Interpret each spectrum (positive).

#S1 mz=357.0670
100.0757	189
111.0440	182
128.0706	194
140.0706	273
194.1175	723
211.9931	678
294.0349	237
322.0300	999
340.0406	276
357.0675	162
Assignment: Losses from the precursor: NH3 to 340.0406, H2O + NH3 to 322.0300. Small ions: 140.0706 C7H10NO2+, 128.0706 C6H10NO2+, 111.0440 C6H7O2+, 100.0757 C5H10NO+. Tentative formulas, best first: C14H18N2O5PS+, score 0.50; C15H18ClN2O4S+, score 0.48. Retention 215 s.

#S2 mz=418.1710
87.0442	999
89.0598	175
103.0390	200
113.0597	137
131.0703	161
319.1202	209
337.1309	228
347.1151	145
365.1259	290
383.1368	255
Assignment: C18H28NO10+; most likely C18H24O10 as [M+NH4]+. No structure assigned. A better scan would help confirm this. (p = 0.87). Retention 222 s.
Peak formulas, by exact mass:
  m/z 87.0442 C4H7O2+
  m/z 89.0598 C4H9O2+
  m/z 103.0390 C4H7O3+
  m/z 113.0597 C6H9O2+
  m/z 131.0703 C6H11O3+

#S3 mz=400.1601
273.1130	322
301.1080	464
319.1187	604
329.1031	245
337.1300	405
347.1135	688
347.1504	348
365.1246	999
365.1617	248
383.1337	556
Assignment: C18H26NO9+; most likely C18H22O9 as [M+NH4]+. No structure assigned. (p = 0.98). Retention 212 s.
Peak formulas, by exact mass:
  m/z 273.1130 C16H17O4+ (loss of C2H9NO5)
  m/z 301.1080 C17H17O5+ (loss of CH9NO4)
  m/z 319.1187 C17H19O6+ (loss of CH7NO3)
  m/z 329.1031 C18H17O6+ (loss of H9NO3)
  m/z 347.1135 C18H19O7+ (loss of 2 H2O + NH3)
  m/z 383.1337 C18H23O9+ (loss of NH3)

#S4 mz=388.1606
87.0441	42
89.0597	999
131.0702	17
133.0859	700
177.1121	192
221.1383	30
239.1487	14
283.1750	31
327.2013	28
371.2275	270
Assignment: C17H26NO9+; most likely C17H22O9 as [M+NH4]+. No structure assigned. (p = 0.87). Retention 215 s.
Peak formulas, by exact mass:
  m/z 87.0441 C4H7O2+
  m/z 89.0597 C4H9O2+
  m/z 133.0859 C6H13O3+
  m/z 177.1121 C8H17O4+

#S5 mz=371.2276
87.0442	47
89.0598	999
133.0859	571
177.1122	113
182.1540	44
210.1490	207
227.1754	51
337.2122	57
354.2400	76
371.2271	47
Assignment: [M+H]+ of C16H34O9; best candidate, uncertain: Octaethylene glycol, OCCOCCOCCOCCOCCOCCOCCOCCO. (p = 0.63). Retention 214 s.
Possible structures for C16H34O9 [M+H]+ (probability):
  Octaethylene glycol, OCCOCCOCCOCCOCCOCCOCCOCCO: 63%
  none of these: 37%
Peak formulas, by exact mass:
  m/z 87.0442 C4H7O2+
  m/z 89.0598 C4H9O2+
  m/z 133.0859 C6H13O3+
  m/z 177.1122 C8H17O4+ (loss of C8H18O5)
  m/z 371.2271 precursor

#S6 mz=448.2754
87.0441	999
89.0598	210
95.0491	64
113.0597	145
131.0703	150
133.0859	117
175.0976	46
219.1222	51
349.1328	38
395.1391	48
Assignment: Tentative composition C18H42NO11+. (p = 0.66). Retention 215 s.
Peak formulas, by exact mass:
  m/z 87.0441 C4H7O2+
  m/z 89.0598 C4H9O2+
  m/z 95.0491 C6H7O+
  m/z 113.0597 C6H9O2+
  m/z 131.0703 C6H11O3+
  m/z 133.0859 C6H13O3+
  m/z 219.1222 C10H19O5+

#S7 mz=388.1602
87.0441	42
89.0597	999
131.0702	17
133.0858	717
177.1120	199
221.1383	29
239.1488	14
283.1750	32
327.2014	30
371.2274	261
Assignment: C17H26NO9+; most likely C17H22O9 as [M+NH4]+. No structure assigned. (p = 0.87). Retention 210 s.
Peak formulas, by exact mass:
  m/z 87.0441 C4H7O2+
  m/z 89.0597 C4H9O2+
  m/z 133.0858 C6H13O3+
  m/z 177.1120 C8H17O4+

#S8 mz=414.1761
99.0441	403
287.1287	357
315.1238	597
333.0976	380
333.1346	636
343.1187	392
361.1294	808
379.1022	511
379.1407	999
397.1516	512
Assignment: C19H28NO9+; most likely C19H24O9 as [M+NH4]+. No structure assigned. (p = 0.98). Retention 222 s.
Peak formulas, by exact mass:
  m/z 99.0441 C5H7O2+
  m/z 287.1287 C17H19O4+ (loss of C2H9NO5)
  m/z 315.1238 C18H19O5+ (loss of CH9NO4)
  m/z 333.0976 C17H17O7+ (loss of C2H11NO2)
  m/z 343.1187 C19H19O6+ (loss of H9NO3)
  m/z 361.1294 C19H21O7+ (loss of 2 H2O + NH3)

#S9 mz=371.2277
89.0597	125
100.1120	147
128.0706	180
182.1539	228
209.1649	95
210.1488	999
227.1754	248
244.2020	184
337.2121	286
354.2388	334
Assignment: The ion is C16H35O9+. Much of the strong signal is not assigned to this ion. Retention 208 s.

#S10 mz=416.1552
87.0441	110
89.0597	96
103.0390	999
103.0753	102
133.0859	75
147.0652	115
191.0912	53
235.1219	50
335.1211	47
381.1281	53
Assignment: C18H26NO10+; most likely C18H22O10 as [M+NH4]+. No structure assigned. (p = 0.80). Retention 223 s.
Peak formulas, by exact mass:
  m/z 87.0441 C4H7O2+
  m/z 89.0597 C4H9O2+
  m/z 103.0390 C4H7O3+
  m/z 103.0753 C5H11O2+
  m/z 133.0859 C6H13O3+
  m/z 147.0652 C6H11O4+
  m/z 191.0912 C8H15O5+

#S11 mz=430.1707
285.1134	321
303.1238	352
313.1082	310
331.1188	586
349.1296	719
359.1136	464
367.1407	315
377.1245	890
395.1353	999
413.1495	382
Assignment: C19H28NO10+; most likely C19H24O10 as [M+NH4]+. No structure assigned. Retention 207 s.

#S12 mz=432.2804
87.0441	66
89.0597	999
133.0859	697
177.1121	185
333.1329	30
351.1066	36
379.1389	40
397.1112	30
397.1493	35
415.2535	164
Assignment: Likely Nonaethylene glycol, OCCOCCOCCOCCOCCOCCOCCOCCOCCO (C18H38O10, [M+NH4]+). Likely class: Organooxygen compounds. (p = 0.86). Retention 221 s.
Possible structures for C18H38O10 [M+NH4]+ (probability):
  Nonaethylene glycol, OCCOCCOCCOCCOCCOCCOCCOCCOCCO: 86%
  none of these: 14%
Peak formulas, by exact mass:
  m/z 87.0441 C4H7O2+
  m/z 89.0597 C4H9O2+
  m/z 133.0859 C6H13O3+
  m/z 177.1121 C8H17O4+
  m/z 415.2535 C18H39O10+ (loss of NH3)

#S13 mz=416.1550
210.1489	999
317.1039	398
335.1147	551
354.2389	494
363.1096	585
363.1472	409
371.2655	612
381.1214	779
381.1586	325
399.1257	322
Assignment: The ion is C18H26NO10+. A better scan would help confirm this. Retention 201 s.

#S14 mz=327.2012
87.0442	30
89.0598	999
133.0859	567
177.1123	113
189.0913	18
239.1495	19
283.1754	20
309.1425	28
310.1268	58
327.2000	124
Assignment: [M+H]+ of C14H30O8; probably heptaethylene glycol, OCCOCCOCCOCCOCCOCCOCCO or a near isomer. (p = 0.70). Retention 202 s.
Possible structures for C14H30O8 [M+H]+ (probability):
  heptaethylene glycol, OCCOCCOCCOCCOCCOCCOCCO: 14%
  none of these: 86%
Peak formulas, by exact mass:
  m/z 89.0598 C4H9O2+
  m/z 133.0859 C6H13O3+ (loss of C8H18O5)
  m/z 177.1123 C8H17O4+ (loss of C6H14O4)
  m/z 327.2000 precursor

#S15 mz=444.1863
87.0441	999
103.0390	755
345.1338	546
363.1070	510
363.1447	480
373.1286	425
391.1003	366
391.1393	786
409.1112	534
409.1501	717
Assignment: C20H30NO10+; most likely C20H26O10 as [M+NH4]+. No structure assigned. A better scan would help confirm this. (p = 0.89). Retention 224 s.
Peak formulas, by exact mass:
  m/z 87.0441 C4H7O2+
  m/z 103.0390 C4H7O3+
  m/z 345.1338 C19H21O6+ (loss of CH9NO4)
  m/z 363.1070 C18H19O8+ (loss of C2H11NO2)
  m/z 363.1447 C19H23O7+ (loss of CH7NO3)
  m/z 373.1286 C20H21O7+ (loss of H9NO3)
  m/z 391.1393 C20H23O8+ (loss of 2 H2O + NH3)
  m/z 409.1501 C20H25O9+ (loss of H2O + NH3)

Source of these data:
Source given for the study: environmental samples
Acquired on: Q Exactive
Preparation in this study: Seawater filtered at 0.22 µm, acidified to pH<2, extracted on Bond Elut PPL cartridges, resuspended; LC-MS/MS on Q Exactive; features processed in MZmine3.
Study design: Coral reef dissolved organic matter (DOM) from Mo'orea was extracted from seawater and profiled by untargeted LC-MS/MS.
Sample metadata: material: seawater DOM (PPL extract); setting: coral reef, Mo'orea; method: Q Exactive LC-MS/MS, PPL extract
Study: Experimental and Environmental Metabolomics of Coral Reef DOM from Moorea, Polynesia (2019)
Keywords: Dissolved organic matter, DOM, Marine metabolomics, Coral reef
